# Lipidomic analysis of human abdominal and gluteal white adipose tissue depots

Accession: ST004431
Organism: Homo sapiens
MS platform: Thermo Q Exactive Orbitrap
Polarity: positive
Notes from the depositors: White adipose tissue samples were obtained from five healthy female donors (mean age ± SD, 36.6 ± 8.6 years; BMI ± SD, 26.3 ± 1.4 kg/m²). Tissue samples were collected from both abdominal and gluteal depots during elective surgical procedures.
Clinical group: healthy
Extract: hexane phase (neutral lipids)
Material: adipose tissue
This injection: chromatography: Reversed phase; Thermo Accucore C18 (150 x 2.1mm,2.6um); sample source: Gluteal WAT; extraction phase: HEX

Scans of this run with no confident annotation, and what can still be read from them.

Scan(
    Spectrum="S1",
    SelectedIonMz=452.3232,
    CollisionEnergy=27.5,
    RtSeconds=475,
    msms={57.071: (110, "C4H9+"), 89.060: (999, "C4H9O2+"), 96.963: 110, 101.097: (121, "C6H13O+"), 107.071: (192, "C4H11O3+"), 133.086: (560, "C6H13O3+"), 145.123: (624, "C8H17O2+"), 149.118: 216, 155.071: (572, "C8H11O3+"), 157.086: (156, "C8H13O3+"), 163.133: (717, "C8H19O3+"), 164.921: 102, 177.113: (88, "C8H17O4+"), 180.895: 85, 217.108: (298, "C10H17O5+"), 239.150: (213, "C10H23O6+"), 255.160: 141, 317.197: 273}
)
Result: [M+NH4]+ of C22H42O8, probably Bis[2-(2-butoxyethoxy)ethyl] hexandioate, CCCCOCCOCCOC(=O)CCCCC(=O)OCCOCCOCCCC.
Ranked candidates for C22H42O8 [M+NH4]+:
- Bis[2-(2-butoxyethoxy)ethyl] hexandioate, CCCCOCCOCCOC(=O)CCCCC(=O)OCCOCCOCCCC, p=0.72
- other, p=0.28

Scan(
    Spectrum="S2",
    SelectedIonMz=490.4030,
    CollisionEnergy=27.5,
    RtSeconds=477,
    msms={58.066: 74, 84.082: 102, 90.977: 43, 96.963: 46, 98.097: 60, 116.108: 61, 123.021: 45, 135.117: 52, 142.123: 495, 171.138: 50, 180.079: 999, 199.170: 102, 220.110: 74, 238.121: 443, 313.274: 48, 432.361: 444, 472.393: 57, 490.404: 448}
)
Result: Formula candidates: C27H57NO4P+ 0.83. Top candidate: [M+H]+ of C27H56NO4P. Assuming C27H57NO4P+: fragments: 472.393 C27H55NO3P+, 432.361 C24H51NO3P+, 238.121 C9H21NO4P+, 220.110 C9H19NO3P+, 180.079 C6H15NO3P+, 142.123 C8H16NO+, 123.021 C3H8O3P+, 116.108 C6H14NO+, 98.097 C6H12N+, 84.082 C5H10N+, 58.066 C3H8N+.

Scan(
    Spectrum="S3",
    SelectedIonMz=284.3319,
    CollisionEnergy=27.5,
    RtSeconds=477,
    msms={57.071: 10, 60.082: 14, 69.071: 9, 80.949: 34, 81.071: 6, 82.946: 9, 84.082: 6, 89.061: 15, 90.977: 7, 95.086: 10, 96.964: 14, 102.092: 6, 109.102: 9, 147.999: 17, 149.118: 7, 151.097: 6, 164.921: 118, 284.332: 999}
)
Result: Tentative composition C19H42N+. This spectrum alone may not be enough to confirm it.

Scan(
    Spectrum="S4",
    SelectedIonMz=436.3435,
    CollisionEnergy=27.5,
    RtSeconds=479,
    msms={57.071: (250, "C4H9+"), 71.086: (416, "C5H11+"), 80.949: 27, 81.071: 31, 89.060: 75, 90.977: 28, 96.922: 52, 96.964: 114, 107.071: 31, 107.967: 30, 133.086: 40, 149.024: (999, "C8H5O3+"), 164.921: 187, 167.034: (284, "C8H7O4+"), 191.071: (232, "C11H11O3+"), 193.070: 24, 209.081: (274, "C11H13O4+"), 232.909: 175}
)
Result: [M+NH4]+ of C26H42O4; a weak lead is Diisononyl phthalate, CC(C)CCCCCCOC(=O)c1ccccc1C(=O)OCCCCCCC(C)C or something close to it. Likely class: Benzene and substituted derivatives.
Ranked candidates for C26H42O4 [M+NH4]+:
- Diisononyl phthalate, CC(C)CCCCCCOC(=O)c1ccccc1C(=O)OCCCCCCC(C)C, p=0.27
- 3-O-pentadecyl 1-O-propyl benzene-1,3-dicarboxylate, CCCCCCCCCCCCCCCOC(=O)c1cccc(C(=O)OCCC)c1, p=0.03
- Dinonyl phthalate, CCCCCCCCCOC(=O)c1ccccc1C(=O)OCCCCCCCCC, p=0.03
- Octyl decyl phthalate, CCCCCCCCCCOC(=O)c1ccccc1C(=O)OCCCCCCCC, p=0.03
- other, p=0.64

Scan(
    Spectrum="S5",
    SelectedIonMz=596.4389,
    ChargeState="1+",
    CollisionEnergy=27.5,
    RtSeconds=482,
    msms={57.071: (65, "C4H9+"), 69.071: (82, "C5H9+"), 83.086: (170, "C6H11+"), 89.060: (584, "C4H9O2+"), 93.071: (71, "C7H9+"), 95.086: (132, "C7H11+"), 107.086: (147, "C8H11+"), 109.102: (91, "C8H13+"), 121.102: 261, 133.086: (573, "C6H13O3+"), 135.117: 999, 149.118: 95, 149.133: 97, 177.113: (149, "C8H17O4+"), 191.180: (233, "C14H23+"), 195.123: (108, "C8H19O5+"), 239.149: (160, "C10H23O6+"), 283.176: (100, "C12H27O7+")}
)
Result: Tentative composition C30H62NO10+.

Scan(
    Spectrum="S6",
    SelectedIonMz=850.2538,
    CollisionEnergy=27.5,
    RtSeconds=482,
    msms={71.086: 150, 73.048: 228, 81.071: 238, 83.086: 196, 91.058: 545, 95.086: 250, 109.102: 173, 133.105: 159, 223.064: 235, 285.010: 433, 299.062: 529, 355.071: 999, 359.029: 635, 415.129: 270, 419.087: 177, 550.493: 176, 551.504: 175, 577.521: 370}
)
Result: Likely siloxane background ion.

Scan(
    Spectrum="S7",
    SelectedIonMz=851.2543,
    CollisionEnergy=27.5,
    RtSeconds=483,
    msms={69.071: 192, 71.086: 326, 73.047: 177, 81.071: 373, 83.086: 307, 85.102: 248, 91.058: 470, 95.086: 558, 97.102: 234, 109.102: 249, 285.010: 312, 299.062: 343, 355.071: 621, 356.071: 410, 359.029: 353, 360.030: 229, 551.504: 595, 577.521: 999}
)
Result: Low-mass fragments fit 109.102 C8H13+, 97.102 C7H13+, 95.086 C7H11+, 85.102 C6H13+, 83.086 C6H11+, 81.071 C6H9+, 71.086 C5H11+, 69.071 C5H9+. The spectrum may be mixed.

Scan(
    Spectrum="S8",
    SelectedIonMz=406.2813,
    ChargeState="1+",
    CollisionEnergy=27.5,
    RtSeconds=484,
    msms={71.086: (64, "C5H11+"), 80.949: 138, 82.946: 63, 96.964: 292, 107.967: 56, 114.987: 51, 129.019: (522, "C5H5O4+"), 157.014: (79, "C6H5O5+"), 164.921: 168, 185.081: (999, "C9H13O4+"), 191.920: 64, 203.092: (99, "C9H15O5+"), 212.118: 231, 245.139: (166, "C12H21O5+"), 259.154: 136, 312.382: 51, 334.753: 53, 388.361: 55}
)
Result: Ion C20H40NO7+, likely [M+NH4]+ of C20H36O7; structure open. A better scan would help confirm this.
Ranked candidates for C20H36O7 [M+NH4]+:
- CCCCCCOC(=O)C(O)(CC(=O)OCCCC)CC(=O)OCCCC, p=0.16
- CCCCCCOC(=O)CC(O)(CC(=O)OCCCC)C(=O)OCCCC (in silico), p=0.09
- other, p=0.75

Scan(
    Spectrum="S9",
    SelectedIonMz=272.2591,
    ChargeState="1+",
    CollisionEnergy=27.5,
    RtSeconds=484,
    msms={57.071: (36, "C4H9+"), 58.066: (67, "C3H8N+"), 69.071: 6, 71.086: (21, "C5H11+"), 81.071: (8, "C6H9+"), 85.102: (14, "C6H13+"), 90.056: (7, "C3H8NO2+"), 90.977: 23, 95.086: 6, 96.963: 9, 104.071: (174, "C4H10NO2+"), 109.102: 6, 136.007: 6, 195.138: 7, 212.165: 11, 237.185: 6, 254.248: 5, 272.259: (999, "C16H34NO2+ precursor")}
)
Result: [M+H]+ of C16H33NO2; a weak lead is 2-(Dodecyldimethylammonio)acetate, CCCCCCCCCCCC[N+](C)(C)CC(=O)[O-] or something close to it. Likely class: Carboxylic acids and derivatives.
Ranked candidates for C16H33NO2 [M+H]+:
- 2-(Dodecyldimethylammonio)acetate, CCCCCCCCCCCC[N+](C)(C)CC(=O)[O-], p=0.70
- other, p=0.30

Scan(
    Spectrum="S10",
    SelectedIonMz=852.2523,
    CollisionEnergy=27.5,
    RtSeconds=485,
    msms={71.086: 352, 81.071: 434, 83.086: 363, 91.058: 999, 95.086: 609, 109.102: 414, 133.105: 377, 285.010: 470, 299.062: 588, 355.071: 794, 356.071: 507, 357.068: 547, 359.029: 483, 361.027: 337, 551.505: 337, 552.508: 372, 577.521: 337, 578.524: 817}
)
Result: Low-mass fragments fit 109.102 C8H13+, 95.086 C7H11+, 83.086 C6H11+, 81.071 C6H9+, 71.086 C5H11+.

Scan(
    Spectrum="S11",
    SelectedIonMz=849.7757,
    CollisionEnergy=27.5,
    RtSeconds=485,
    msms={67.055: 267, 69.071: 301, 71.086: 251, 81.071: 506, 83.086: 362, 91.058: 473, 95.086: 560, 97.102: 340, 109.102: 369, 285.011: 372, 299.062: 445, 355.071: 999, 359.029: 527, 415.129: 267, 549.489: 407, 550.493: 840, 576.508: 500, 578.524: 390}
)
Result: Composition C53H102NO6+; not identified further. What was isolated is the M+1 isotope of that ion. The spectrum may be mixed.

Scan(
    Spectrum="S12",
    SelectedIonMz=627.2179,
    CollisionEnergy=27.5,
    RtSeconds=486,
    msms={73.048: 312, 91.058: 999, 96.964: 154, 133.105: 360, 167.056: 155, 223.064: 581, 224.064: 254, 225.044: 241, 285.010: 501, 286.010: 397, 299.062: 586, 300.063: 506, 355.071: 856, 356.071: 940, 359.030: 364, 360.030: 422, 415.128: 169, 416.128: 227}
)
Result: No annotation.

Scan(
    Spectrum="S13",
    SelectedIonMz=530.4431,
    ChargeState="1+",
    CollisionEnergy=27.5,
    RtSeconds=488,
    msms={57.071: (398, "C4H9+"), 67.055: (340, "C5H7+"), 69.071: (281, "C5H9+"), 71.086: (247, "C5H11+"), 81.071: (198, "C6H9+"), 83.086: (175, "C6H11+"), 95.086: (547, "C7H11+"), 96.963: 999, 109.102: (194, "C8H13+"), 113.096: (166, "C7H13O+"), 123.117: 287, 141.091: (185, "C8H13O2+"), 164.921: 265, 229.150: 218, 327.254: (270, "C19H35O4+"), 355.285: (525, "C21H39O4+"), 438.436: 176, 495.403: 182}
)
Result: Tentative composition C30H60NO6+. A better scan would help confirm this.

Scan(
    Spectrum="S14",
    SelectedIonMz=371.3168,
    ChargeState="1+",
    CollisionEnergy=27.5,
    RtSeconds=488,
    msms={57.071: (316, "C4H9+"), 71.086: (280, "C5H11+"), 73.048: 103, 82.946: 83, 89.061: 120, 91.058: 402, 96.963: 79, 101.060: (458, "C5H9O2+"), 111.045: (316, "C6H7O2+"), 129.055: (999, "C6H9O3+"), 133.105: 175, 147.066: (850, "C6H11O4+"), 171.102: (336, "C9H15O3+"), 189.113: (102, "C9H17O4+"), 231.160: (113, "C12H23O4+"), 268.264: 528, 285.010: 232, 355.070: 76}
)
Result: Tentatively Di(2-ethylhexyl) adipate, CCCCC(CC)COC(=O)CCCCC(=O)OCC(CC)CCCC (C22H42O4, [M+H]+). Likely class: Fatty Acyls. The spectrum may be mixed.
Ranked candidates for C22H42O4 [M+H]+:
- Di(2-ethylhexyl) adipate, CCCCC(CC)COC(=O)CCCCC(=O)OCC(CC)CCCC, p=0.67
- Dioctyl adipate, CCCCCCCCOC(=O)CCCCC(=O)OCCCCCCCC, p=0.08
- other, p=0.25

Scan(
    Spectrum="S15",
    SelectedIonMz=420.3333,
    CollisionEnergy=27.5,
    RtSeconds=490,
    msms={57.071: (162, "C4H9+"), 71.086: (199, "C5H11+"), 80.949: 251, 89.060: 462, 90.977: 328, 95.086: (303, "C7H11+"), 96.963: 159, 109.102: (162, "C8H13+"), 121.102: 171, 133.086: 242, 135.117: 999, 151.097: (195, "C6H15O4+"), 153.128: (165, "C10H17O+"), 158.964: 198, 164.921: 248, 171.138: (156, "C10H19O2+"), 191.180: (254, "C14H23+"), 195.123: (690, "C8H19O5+")}
)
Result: Tentative composition C22H46NO6+.
